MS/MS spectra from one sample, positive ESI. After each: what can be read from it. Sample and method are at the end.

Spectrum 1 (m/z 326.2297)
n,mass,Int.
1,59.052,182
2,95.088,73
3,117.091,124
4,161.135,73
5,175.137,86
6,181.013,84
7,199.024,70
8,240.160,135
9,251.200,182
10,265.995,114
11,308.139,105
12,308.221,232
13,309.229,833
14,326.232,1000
Losses from the precursor: H2O to 308.221, C2H5NO2 to 251.200. Formula candidates: C18H32NO4+ 0.78. Top candidate: [M+H]+ of C18H31NO4. Under C18H32NO4+: fragments: 251.200 C16H27O2+, 240.160 C13H22NO3+, 117.091 C6H13O2+. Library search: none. RT 13.4 min.

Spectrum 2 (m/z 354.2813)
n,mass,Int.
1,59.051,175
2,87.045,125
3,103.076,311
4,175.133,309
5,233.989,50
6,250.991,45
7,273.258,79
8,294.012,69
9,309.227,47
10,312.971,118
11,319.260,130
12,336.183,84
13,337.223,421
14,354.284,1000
Losses from the precursor: C2H7N to 309.227. Fragments with one fitting formula: 103.076 C5H11O2+, 87.045 C4H7O2+. No confident formula. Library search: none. RT 13.9 min.

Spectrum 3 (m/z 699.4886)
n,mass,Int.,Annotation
1,579.537,183,C35H72NaO4+
2,595.175,26,
3,601.515,252,C37H70NaO4+ (loss of H3PO4)
4,699.492,1000,precursor
C37H73NaO8P+; most likely C37H73O8P as [M+Na]+. No structure assigned. Class: Glycerophospholipids. Confidence 0.78. RT 16.8 min.

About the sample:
Method: positive mode
Run type: pooled QC
Title: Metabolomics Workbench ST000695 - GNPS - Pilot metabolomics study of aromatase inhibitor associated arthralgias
